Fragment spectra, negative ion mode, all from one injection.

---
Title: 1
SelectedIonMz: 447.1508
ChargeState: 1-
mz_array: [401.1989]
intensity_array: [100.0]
The ion is C19H27O12-. This ion alone may not settle the call. Some main peaks are unassigned, so the spectrum may be mixed. Eluted at 37.9 min. Energy setting: 35.

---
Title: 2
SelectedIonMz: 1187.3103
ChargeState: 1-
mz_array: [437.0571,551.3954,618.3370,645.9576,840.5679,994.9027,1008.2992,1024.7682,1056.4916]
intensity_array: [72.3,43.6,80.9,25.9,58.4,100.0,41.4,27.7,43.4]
Best ion formula, uncertain: C54H59O30-. Some main peaks are unassigned, so the spectrum may be mixed. Eluted at 37.6 min. Energy setting: 35.

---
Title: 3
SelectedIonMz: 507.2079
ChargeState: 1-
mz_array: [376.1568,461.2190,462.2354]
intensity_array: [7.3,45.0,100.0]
The ion is C22H35O13-. This scan alone may not settle the call. Some main peaks are unassigned, so the spectrum may be mixed. Eluted at 38.0 min. Energy setting: 35.

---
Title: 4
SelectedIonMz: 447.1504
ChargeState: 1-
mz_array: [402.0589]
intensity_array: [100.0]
The ion is C19H27O12-. This ion alone may not settle the call. Some main peaks are unassigned, so the spectrum may be mixed. Eluted at 38.0 min. Energy setting: 35.

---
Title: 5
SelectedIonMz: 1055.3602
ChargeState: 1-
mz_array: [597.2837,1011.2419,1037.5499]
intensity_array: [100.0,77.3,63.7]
Best ion formula, uncertain: C48H63O26-. Some main peaks are unassigned, so the spectrum may be mixed. Eluted at 37.6 min. Energy setting: 35.

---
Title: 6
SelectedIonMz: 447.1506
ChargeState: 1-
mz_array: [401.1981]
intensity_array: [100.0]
Best ion formula, uncertain: C19H27O12-. This ion alone may not settle the call. Some main peaks are unassigned, so the spectrum may be mixed. Eluted at 37.9 min. Energy setting: 35.

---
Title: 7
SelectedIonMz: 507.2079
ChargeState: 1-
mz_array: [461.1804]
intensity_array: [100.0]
The ion is C22H35O13-. This scan alone may not settle the call. Some main peaks are unassigned, so the spectrum may be mixed. Eluted at 38.1 min. Energy setting: 35.

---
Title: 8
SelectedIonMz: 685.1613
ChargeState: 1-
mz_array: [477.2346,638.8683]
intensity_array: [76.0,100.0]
Best ion formula, uncertain: C29H33O19-. This scan alone may not settle the call. Some main peaks are unassigned, so the spectrum may be mixed. Eluted at 37.7 min. Energy setting: 35.

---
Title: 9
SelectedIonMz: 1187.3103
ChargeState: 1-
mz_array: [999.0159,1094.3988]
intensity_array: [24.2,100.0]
Best ion formula, uncertain: C54H59O30-. This scan alone may not settle the call. Some main peaks are unassigned, so the spectrum may be mixed. Eluted at 37.6 min. Energy setting: 35.

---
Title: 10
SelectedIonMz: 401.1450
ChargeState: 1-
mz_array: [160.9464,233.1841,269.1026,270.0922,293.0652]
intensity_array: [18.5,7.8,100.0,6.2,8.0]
label: [null,null,"C13H17O6-",null,null]
The ion is C18H25O10-. This scan alone may not settle the call. Eluted at 38.0 min. Energy setting: 35.

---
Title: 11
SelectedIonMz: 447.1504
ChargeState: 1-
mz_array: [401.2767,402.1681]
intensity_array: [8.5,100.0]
The ion is C19H27O12-. This ion alone may not settle the call. Some main peaks are unassigned, so the spectrum may be mixed. Eluted at 38.0 min. Energy setting: 35.

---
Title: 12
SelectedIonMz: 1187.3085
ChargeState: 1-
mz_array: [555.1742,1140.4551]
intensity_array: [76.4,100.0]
Best ion formula, uncertain: C54H59O30-. This scan alone may not settle the call. Some main peaks are unassigned, so the spectrum may be mixed. Eluted at 37.6 min. Energy setting: 35.

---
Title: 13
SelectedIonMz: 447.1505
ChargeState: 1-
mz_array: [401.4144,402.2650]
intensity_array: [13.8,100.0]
The ion is C19H27O12-. This ion alone may not settle the call. Some main peaks are unassigned, so the spectrum may be mixed. Eluted at 38.0 min. Energy setting: 35.

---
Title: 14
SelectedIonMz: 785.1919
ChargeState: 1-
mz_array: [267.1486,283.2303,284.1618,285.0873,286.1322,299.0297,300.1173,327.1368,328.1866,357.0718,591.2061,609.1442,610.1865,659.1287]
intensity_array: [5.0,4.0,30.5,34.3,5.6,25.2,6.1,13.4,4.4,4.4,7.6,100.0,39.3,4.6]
label: [null,null,"C15H24O5-•",null,null,null,null,null,null,null,null,"C27H29O16-","C35H30O10-•",null]
Best ion formula, uncertain: C37H37O19-. This scan alone may not settle the call. Eluted at 37.5 min. Energy setting: 35.

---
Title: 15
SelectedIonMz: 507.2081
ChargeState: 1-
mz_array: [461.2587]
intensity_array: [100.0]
Best ion formula, uncertain: C22H35O13-. This scan alone may not settle the call. Some main peaks are unassigned, so the spectrum may be mixed. Eluted at 38.2 min. Energy setting: 35.

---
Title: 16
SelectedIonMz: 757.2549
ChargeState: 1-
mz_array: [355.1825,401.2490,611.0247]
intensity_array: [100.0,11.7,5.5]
Best ion formula, uncertain: C34H45O19-. This scan alone may not settle the call. Some main peaks are unassigned, so the spectrum may be mixed. Eluted at 38.1 min. Energy setting: 35.

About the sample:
Listed for the study as a whole: Petroselinum crispum, blank sample
Instrument: LTQ-FT (Thermo Fisher Scientific)
Sample: organism: Petroselinum crispum; treatment: greenhouse grown; tissue: shoot; cultivar: Paramount
Study: LC-MS analysis of parsley
Repository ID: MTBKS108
